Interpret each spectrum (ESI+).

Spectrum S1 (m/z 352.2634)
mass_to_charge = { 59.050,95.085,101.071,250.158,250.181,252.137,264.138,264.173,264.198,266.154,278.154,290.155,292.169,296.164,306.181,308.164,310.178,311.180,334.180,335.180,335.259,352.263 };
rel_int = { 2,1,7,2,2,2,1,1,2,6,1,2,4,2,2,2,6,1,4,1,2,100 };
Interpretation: Best ion formula, uncertain: C24H34NO+. This scan alone may not settle the call. RT 220 s.

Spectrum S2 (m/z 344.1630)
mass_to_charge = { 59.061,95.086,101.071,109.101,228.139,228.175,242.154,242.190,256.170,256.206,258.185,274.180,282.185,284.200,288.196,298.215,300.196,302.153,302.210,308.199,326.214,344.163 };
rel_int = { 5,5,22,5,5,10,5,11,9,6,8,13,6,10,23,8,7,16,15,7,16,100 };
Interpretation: Precursor loses C2H2O to 302.153. Low-mass fragments fit 109.101 C8H13+, 101.071 C4H9N2O+, 95.086 C7H11+, 59.061 C2H7N2+. RT 231 s.

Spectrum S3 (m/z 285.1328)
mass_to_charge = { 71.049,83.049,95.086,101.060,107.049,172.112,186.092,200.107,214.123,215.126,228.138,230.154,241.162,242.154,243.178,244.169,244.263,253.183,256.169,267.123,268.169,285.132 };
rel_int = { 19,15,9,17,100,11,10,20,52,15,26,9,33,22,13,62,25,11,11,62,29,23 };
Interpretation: Best ion formula, uncertain: C14H21O6+. This scan alone may not settle the call. RT 223 s.

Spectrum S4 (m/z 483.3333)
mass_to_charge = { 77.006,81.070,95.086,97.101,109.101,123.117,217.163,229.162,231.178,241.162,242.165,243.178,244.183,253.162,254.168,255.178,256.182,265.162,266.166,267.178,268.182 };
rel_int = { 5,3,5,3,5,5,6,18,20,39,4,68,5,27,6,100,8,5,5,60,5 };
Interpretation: Low-mass fragments fit 123.117 C9H15+, 109.101 C8H13+, 95.086 C7H11+. RT 228 s.

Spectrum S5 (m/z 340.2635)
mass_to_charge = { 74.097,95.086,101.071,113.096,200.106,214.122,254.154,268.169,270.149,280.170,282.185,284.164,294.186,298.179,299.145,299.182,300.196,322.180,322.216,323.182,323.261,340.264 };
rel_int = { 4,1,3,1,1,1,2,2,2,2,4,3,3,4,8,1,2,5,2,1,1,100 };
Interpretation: Best ion formula, uncertain: C23H34NO+. This ion alone may not settle the call. RT 228 s.

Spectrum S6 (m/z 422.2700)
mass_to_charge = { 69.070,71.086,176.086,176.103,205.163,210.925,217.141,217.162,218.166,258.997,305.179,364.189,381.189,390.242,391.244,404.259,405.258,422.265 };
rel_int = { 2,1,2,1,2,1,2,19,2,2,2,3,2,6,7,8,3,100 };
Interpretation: Precursor loses H2O to 404.259. Low-mass fragments fit 71.086 C5H11+, 69.070 C5H9+. RT 218 s.

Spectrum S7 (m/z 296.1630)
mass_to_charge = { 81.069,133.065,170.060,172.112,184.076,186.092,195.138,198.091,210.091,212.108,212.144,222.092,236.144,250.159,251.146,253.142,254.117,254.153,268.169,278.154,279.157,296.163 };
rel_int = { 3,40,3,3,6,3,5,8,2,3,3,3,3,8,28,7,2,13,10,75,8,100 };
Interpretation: Composition C17H23NNaO2+; not identified further. This ion alone may not settle the call. RT 202 s.

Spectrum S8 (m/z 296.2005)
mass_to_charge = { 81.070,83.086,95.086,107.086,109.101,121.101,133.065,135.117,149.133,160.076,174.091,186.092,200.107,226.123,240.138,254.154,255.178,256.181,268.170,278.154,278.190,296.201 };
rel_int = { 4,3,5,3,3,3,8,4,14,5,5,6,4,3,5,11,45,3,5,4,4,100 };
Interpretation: Precursor loses C2H4 to 268.170, C3H6 to 254.154, C4H8 to 240.138. Low-mass fragments fit 149.133 C11H17+, 135.117 C10H15+, 121.101 C9H13+, 109.101 C8H13+, 107.086 C8H11+, 95.086 C7H11+, 83.086 C6H11+, 81.070 C6H9+. RT 236 s.

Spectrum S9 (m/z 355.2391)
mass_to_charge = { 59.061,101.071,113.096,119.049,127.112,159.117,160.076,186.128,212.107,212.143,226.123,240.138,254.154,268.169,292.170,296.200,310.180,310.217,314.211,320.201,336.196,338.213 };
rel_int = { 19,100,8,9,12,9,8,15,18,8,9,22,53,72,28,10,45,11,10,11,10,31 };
label = ["C2H7N2+","C4H9N2O+","C7H13O+","C8H7O+","C8H15O+","C12H15+","C10H10NO+","C13H16N+","C14H14NO+","C15H18N+","C15H16NO+","C16H18NO+","C17H20NO+","C18H22NO+","C20H22NO+","C20H26NO+","C20H24NO2+","C21H28NO+","C20H28NO2+","C22H26NO+","","C22H28NO2+"]
Interpretation: Best ion formula, uncertain: C22H31N2O2+. RT 231 s.

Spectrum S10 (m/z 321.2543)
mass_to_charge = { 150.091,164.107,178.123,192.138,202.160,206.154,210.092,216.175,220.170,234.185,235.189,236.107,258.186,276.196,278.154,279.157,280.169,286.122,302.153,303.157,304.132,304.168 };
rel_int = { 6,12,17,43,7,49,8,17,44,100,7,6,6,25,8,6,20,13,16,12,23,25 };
label = ["C9H12NO+","C10H14NO+","C11H16NO+","C12H18NO+","C14H20N+","C13H20NO+","","C15H22N+","C14H22NO+","C15H24NO+","","","C17H24NO+","C17H26NO2+","","","","","","","",""]
Interpretation: Likely formula C19H32N2O2 ([M+H]+, ion C19H33N2O2+). RT 219 s.
Ranked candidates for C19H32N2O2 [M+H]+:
3-ethoxy-N,N-diethyl-4-(3-morpholin-4-ylpropyl)aniline, CCOc1cc(N(CC)CC)ccc1CCCN1CCOCC1 13%
none of these 87%

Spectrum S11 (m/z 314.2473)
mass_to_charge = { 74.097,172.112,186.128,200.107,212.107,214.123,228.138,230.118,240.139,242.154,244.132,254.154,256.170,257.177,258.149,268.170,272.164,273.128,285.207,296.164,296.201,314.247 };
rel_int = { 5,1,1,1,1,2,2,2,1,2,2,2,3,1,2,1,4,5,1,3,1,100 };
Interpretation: Low-mass fragments fit 172.112 C12H14N+, 74.097 C4H12N+. RT 212 s.

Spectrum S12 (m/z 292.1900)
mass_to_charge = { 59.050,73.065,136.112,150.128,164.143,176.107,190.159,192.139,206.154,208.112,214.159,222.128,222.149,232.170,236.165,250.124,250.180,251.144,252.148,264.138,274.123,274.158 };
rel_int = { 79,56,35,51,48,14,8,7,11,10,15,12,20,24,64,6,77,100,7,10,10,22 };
label = ["C3H7O+","C4H9O+","C9H14N+","C10H16N+","C11H18N+","C11H14NO+","C13H20N+","C12H18NO+","C13H20NO+","C15H14N+","C15H20N+","C16H16N+","C13H20NO2+","C15H22NO+","C14H22NO2+","","C15H24NO2+","","","","",""]
Interpretation: Best ion formula, uncertain: C17H26NO3+. RT 208 s.
Ranked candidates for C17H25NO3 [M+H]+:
CCCCn1c(C)c(CC(=O)O)c2c1CC(C)(C)CC2=O 13%
none of these 87%

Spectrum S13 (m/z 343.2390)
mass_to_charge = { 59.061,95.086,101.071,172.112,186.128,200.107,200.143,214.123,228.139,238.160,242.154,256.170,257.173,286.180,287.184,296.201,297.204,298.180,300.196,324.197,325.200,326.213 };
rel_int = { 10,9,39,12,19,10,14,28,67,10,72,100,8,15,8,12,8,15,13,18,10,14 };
label = ["C2H7N2+","C7H11+","C4H9N2O+","C12H14N+","C13H16N+","C13H14NO+","C14H18N+","C14H16NO+","C15H18NO+","C17H20N+","C16H20NO+","C17H22NO+","","C18H24NO2+","","C20H26NO+","","C19H24NO2+","C19H26NO2+","","","C21H28NO2+"]
Interpretation: Likely formula C21H30N2O2 ([M+H]+, ion C21H31N2O2+). RT 224 s.

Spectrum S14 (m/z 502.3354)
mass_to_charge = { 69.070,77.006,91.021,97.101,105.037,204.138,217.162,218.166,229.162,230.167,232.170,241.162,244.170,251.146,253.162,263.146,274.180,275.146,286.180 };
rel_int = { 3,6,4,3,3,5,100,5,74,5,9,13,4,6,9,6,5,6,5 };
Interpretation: Formula candidates: C30H48NO3S+ (100% of fragment height). RT 213 s.

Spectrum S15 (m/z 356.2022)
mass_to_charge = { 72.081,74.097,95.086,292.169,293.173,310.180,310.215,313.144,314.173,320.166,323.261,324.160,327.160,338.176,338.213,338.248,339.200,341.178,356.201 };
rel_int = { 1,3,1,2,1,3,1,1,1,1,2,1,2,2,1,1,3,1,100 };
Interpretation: Low-mass fragments fit 95.086 C7H11+, 74.097 C4H12N+, 72.081 C4H10N+. RT 209 s.

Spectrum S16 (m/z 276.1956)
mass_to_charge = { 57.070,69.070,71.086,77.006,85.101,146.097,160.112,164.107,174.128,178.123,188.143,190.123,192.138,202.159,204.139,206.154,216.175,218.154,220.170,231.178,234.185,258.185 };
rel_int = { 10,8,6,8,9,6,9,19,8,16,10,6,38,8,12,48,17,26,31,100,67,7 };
label = ["C4H9+","C5H9+","C5H11+","","C6H13+","C10H12N+","C11H14N+","C10H14NO+","C12H16N+","C11H16NO+","C13H18N+","C12H16NO+","C12H18NO+","C14H20N+","C13H18NO+","C13H20NO+","C15H22N+","C14H20NO+","C14H22NO+","","C15H24NO+","C17H24NO+"]
Interpretation: Composition C17H26NO2+; not identified further. RT 237 s.

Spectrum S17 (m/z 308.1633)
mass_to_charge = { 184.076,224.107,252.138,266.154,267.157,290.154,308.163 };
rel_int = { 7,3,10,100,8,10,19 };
label = ["C12H10NO+","","C17H18NO+","C18H20NO+","","","precursor"]
Interpretation: Best ion formula, uncertain: C18H23NNaO2+. This ion alone may not settle the call. RT 217 s.

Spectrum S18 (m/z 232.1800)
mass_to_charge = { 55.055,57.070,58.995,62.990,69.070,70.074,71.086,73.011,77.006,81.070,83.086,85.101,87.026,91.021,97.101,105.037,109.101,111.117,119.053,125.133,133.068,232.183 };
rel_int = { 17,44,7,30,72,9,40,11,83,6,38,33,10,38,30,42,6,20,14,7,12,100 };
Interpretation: Best ion formula, uncertain: C13H27OS+. What was isolated is the M+1 isotope of that ion. RT 229 s.

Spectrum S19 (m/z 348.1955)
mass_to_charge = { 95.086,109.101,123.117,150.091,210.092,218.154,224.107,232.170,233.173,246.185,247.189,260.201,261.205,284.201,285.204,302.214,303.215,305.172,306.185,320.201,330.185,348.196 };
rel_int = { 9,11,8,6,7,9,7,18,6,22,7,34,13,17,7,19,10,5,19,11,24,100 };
label = ["C7H11+","C8H13+","C9H15+","C9H12NO+","C14H12NO+","C14H20NO+","C15H14NO+","C15H22NO+","","","","","","","","","","","C21H24NO+","C22H26NO+","C23H24NO+","precursor"]
Interpretation: Best ion formula, uncertain: C23H26NO2+. RT 236 s.

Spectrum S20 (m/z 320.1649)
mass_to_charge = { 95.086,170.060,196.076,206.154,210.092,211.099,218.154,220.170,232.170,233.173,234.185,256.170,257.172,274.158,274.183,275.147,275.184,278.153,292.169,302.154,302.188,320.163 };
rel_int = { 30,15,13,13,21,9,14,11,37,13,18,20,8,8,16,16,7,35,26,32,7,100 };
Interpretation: Best ion formula, uncertain: C21H22NO2+. RT 215 s.

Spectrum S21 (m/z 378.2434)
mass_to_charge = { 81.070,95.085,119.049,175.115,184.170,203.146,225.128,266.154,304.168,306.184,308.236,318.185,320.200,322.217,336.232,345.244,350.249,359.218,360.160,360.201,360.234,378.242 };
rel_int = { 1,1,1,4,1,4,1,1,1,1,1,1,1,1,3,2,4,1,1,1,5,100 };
label = ["C6H9+","C7H11+","C8H7O+","","C11H22NO+","","C16H17O+","C18H20NO+","","C21H24NO+","","C22H24NO+","C22H26NO+","C22H28NO+","C23H30NO+","","C24H32NO+","","","","C25H30NO+","precursor"]
Interpretation: Best ion formula, uncertain: C25H32NO2+. This scan alone may not settle the call. RT 204 s.

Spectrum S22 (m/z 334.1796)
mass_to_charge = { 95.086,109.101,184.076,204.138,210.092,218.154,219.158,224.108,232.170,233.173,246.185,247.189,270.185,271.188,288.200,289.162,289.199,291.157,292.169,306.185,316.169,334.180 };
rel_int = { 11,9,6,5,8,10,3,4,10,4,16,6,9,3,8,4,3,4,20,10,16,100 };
label = ["C7H11+","C8H13+","C12H10NO+","C13H18NO+","C14H12NO+","C14H20NO+","","C15H14NO+","","","","","","","","","","","C20H22NO+","C21H24NO+","C22H22NO+","precursor"]
Interpretation: Best ion formula, uncertain: C22H24NO2+. This scan alone may not settle the call. RT 227 s.

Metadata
Source given for the study: environmental samples
MS platform: Q Exactive
Preparation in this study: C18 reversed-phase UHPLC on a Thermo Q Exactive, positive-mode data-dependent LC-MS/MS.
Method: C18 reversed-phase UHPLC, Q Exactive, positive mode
Project: EMP 500 Metabolomics
Accession: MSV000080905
